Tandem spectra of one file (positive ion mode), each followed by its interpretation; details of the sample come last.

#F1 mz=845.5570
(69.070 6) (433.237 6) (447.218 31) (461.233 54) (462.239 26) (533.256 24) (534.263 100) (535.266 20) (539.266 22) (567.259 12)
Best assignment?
Fragments with one fitting formula: 69.070 C5H9+. RT 536 s.

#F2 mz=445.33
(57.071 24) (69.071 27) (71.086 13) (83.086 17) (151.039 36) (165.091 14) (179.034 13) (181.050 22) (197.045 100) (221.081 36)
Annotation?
Fragments with one fitting formula: 83.086 C6H11+, 71.086 C5H11+, 69.071 C5H9+, 57.071 C4H9+. RT 552 s.

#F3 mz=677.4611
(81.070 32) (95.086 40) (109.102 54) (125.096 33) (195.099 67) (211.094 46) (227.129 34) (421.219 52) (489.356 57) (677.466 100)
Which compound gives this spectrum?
Fragments with one fitting formula: 109.102 C8H13+, 95.086 C7H11+, 81.070 C6H9+. RT 511 s.

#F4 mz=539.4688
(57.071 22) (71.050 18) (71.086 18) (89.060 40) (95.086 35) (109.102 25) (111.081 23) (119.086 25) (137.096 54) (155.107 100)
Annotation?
Fragments with one fitting formula: 155.107 C9H15O2+, 137.096 C9H13O+, 119.086 C9H11+, 111.081 C7H11O+, 109.102 C8H13+, 95.086 C7H11+, 89.060 C4H9O2+, 71.086 C5H11+, 71.050 C4H7O+, 57.071 C4H9+. Often a marker: 89.060 (polyethylene glycol unit); isomers are possible. RT 529 s.

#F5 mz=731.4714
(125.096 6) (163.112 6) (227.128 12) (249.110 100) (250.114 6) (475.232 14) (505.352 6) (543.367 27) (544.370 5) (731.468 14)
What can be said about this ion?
Fragments with one fitting formula: 163.112 C11H15O+, 125.096 C8H13O+. RT 502 s.

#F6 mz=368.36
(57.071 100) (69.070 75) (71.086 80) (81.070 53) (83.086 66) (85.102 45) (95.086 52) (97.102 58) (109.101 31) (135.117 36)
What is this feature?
Tentative composition C24H47O2+. The selected precursor is its M+1 isotope peak. RT 496 s.

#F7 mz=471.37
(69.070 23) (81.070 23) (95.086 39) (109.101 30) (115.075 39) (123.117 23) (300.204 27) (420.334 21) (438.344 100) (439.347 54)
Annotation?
Fragments with one fitting formula: 115.075 C6H11O2+, 109.101 C8H13+, 95.086 C7H11+, 81.070 C6H9+, 69.070 C5H9+. RT 516 s.

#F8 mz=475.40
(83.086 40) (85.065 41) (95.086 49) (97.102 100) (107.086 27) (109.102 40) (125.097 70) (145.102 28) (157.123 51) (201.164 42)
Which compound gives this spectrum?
Fragments with one fitting formula: 157.123 C9H17O2+, 145.102 C11H13+, 125.097 C8H13O+, 109.102 C8H13+, 107.086 C8H11+, 97.102 C7H13+, 95.086 C7H11+, 85.065 C5H9O+, 83.086 C6H11+. RT 505 s.

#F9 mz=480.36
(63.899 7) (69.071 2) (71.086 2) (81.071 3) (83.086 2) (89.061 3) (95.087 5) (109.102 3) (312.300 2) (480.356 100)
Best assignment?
Fragments with one fitting formula: 109.102 C8H13+, 71.086 C5H11+. RT 509 s.

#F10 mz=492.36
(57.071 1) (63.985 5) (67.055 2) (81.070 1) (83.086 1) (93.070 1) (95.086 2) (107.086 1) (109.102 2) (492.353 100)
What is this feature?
Fragments with one fitting formula: 109.102 C8H13+, 107.086 C8H11+, 95.086 C7H11+, 93.070 C7H9+, 83.086 C6H11+, 81.070 C6H9+, 67.055 C5H7+, 57.071 C4H9+. RT 517 s.

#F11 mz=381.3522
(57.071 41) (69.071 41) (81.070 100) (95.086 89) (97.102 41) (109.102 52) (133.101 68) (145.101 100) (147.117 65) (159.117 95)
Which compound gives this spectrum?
Fragments with one fitting formula: 159.117 C12H15+, 145.101 C11H13+, 109.102 C8H13+, 97.102 C7H13+, 95.086 C7H11+, 81.070 C6H9+, 69.071 C5H9+, 57.071 C4H9+. RT 504 s.

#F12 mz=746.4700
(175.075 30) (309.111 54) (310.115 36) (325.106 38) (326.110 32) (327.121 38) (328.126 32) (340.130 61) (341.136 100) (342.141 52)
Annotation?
Unknown. RT 559 s.

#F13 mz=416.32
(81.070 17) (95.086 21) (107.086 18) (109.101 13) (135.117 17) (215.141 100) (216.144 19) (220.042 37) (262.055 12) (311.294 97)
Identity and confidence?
Fragments with one fitting formula: 109.101 C8H13+, 107.086 C8H11+, 95.086 C7H11+, 81.070 C6H9+. RT 503 s.

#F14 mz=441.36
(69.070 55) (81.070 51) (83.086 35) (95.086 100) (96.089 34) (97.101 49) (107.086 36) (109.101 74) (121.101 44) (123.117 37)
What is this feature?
Fragments with one fitting formula: 109.101 C8H13+, 107.086 C8H11+, 97.101 C7H13+, 95.086 C7H11+, 83.086 C6H11+, 81.070 C6H9+, 69.070 C5H9+. RT 517 s.

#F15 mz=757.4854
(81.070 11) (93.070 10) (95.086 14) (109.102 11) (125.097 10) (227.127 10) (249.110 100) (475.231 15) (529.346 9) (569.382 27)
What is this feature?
Fragments with one fitting formula: 125.097 C8H13O+, 109.102 C8H13+, 95.086 C7H11+, 93.070 C7H9+, 81.070 C6H9+. RT 504 s.

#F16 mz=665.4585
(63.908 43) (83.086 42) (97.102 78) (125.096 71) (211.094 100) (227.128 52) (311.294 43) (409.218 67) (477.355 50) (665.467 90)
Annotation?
Fragments with one fitting formula: 125.096 C8H13O+, 97.102 C7H13+, 83.086 C6H11+. RT 496 s.

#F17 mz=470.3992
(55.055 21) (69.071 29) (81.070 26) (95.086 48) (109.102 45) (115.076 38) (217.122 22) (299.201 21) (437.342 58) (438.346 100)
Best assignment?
Fragments with one fitting formula: 115.076 C6H11O2+, 109.102 C8H13+, 95.086 C7H11+, 81.070 C6H9+, 69.071 C5H9+, 55.055 C4H7+. RT 512 s.

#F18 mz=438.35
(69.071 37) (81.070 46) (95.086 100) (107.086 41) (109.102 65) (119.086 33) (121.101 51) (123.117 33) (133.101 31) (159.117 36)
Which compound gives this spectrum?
Fragments with one fitting formula: 159.117 C12H15+, 119.086 C9H11+, 109.102 C8H13+, 107.086 C8H11+, 95.086 C7H11+, 81.070 C6H9+, 69.071 C5H9+. RT 533 s.

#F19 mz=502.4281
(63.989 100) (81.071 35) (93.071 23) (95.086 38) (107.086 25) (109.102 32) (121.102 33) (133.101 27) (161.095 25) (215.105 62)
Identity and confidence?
Fragments with one fitting formula: 109.102 C8H13+, 107.086 C8H11+, 95.086 C7H11+, 93.071 C7H9+, 81.071 C6H9+. RT 508 s.

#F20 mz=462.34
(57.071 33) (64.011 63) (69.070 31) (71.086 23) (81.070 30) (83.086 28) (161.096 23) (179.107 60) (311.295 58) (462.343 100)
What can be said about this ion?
Fragments with one fitting formula: 83.086 C6H11+, 81.070 C6H9+, 71.086 C5H11+, 69.070 C5H9+, 57.071 C4H9+. RT 518 s.

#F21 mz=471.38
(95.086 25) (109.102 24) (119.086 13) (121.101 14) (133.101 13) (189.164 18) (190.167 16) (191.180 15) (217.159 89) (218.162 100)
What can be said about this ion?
Fragments with one fitting formula: 119.086 C9H11+, 109.102 C8H13+, 95.086 C7H11+. RT 519 s.

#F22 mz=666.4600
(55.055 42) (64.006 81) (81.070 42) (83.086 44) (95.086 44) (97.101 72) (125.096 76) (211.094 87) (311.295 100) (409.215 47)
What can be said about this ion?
Tentative composition C36H66NaO9+. The selected precursor is its M+1 isotope peak. RT 497 s.

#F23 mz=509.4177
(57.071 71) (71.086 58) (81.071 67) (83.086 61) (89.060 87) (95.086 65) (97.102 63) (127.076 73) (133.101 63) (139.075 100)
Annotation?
Fragments with one fitting formula: 127.076 C7H11O2+, 97.102 C7H13+, 95.086 C7H11+, 89.060 C4H9O2+, 83.086 C6H11+, 81.071 C6H9+, 71.086 C5H11+. Often a marker: 89.060 (polyethylene glycol unit); isomers are possible. RT 509 s.

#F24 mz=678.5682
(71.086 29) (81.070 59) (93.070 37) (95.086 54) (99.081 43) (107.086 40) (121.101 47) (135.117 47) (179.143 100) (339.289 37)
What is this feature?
Fragments with one fitting formula: 107.086 C8H11+, 99.081 C6H11O+, 95.086 C7H11+, 93.070 C7H9+, 81.070 C6H9+, 71.086 C5H11+. RT 552 s.

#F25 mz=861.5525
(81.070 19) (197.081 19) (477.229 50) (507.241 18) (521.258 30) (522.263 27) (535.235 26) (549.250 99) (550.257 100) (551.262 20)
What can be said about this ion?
Fragments with one fitting formula: 81.070 C6H9+. RT 540 s.

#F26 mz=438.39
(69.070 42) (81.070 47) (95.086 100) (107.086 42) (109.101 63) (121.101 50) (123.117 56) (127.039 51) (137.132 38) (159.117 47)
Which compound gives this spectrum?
Fragments with one fitting formula: 159.117 C12H15+, 137.132 C10H17+, 109.101 C8H13+, 107.086 C8H11+, 95.086 C7H11+, 81.070 C6H9+, 69.070 C5H9+. RT 524 s.

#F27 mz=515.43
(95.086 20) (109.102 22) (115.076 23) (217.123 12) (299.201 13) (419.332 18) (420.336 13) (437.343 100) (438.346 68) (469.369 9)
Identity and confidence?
Fragments with one fitting formula: 115.076 C6H11O2+, 109.102 C8H13+, 95.086 C7H11+. RT 513 s.

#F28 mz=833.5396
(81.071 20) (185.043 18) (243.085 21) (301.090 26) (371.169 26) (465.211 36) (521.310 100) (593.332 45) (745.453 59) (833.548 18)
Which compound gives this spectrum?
Fragments with one fitting formula: 81.071 C6H9+. RT 501 s.

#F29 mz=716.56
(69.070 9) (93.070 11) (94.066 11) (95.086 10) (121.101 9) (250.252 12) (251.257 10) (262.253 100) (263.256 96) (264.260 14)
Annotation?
Fragments with one fitting formula: 95.086 C7H11+, 94.066 C6H8N+, 93.070 C7H9+, 69.070 C5H9+. RT 540 s.

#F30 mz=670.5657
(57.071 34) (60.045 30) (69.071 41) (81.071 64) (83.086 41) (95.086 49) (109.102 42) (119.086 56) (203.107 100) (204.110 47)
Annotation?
Fragments with one fitting formula: 119.086 C9H11+, 109.102 C8H13+, 95.086 C7H11+, 83.086 C6H11+, 81.071 C6H9+, 69.071 C5H9+, 60.045 C2H6NO+. RT 530 s.

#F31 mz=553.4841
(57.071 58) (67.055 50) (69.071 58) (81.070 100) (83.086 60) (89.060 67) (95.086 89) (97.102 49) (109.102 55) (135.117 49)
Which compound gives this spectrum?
Fragments with one fitting formula: 109.102 C8H13+, 97.102 C7H13+, 95.086 C7H11+, 89.060 C4H9O2+, 83.086 C6H11+, 81.070 C6H9+, 69.071 C5H9+, 67.055 C5H7+, 57.071 C4H9+. Often a marker: 89.060 (polyethylene glycol unit); isomers are possible. RT 522 s.

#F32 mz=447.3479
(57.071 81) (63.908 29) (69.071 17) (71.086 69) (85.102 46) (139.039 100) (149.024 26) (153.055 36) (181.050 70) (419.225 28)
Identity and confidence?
Fragments with one fitting formula: 153.055 C8H9O3+, 139.039 C7H7O3+, 85.102 C6H13+, 71.086 C5H11+, 69.071 C5H9+. RT 530 s.

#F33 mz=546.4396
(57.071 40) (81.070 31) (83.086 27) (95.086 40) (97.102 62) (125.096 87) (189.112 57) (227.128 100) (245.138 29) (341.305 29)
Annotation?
Fragments with one fitting formula: 125.096 C8H13O+, 97.102 C7H13+, 95.086 C7H11+, 83.086 C6H11+, 81.070 C6H9+, 57.071 C4H9+. RT 501 s.

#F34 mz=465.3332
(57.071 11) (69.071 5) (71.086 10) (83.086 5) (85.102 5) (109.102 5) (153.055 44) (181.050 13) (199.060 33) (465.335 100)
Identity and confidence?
Fragments with one fitting formula: 153.055 C8H9O3+, 109.102 C8H13+, 85.102 C6H13+, 83.086 C6H11+, 71.086 C5H11+, 69.071 C5H9+, 57.071 C4H9+. RT 500 s.

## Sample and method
Organism: Euphorbiaceae
Acquired on: Q-Exactive Plus
Preparation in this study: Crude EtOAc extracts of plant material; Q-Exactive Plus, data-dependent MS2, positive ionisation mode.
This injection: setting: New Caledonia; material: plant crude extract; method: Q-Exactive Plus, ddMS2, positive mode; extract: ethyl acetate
Data set: New Caledonian Euphorbiaceae part1
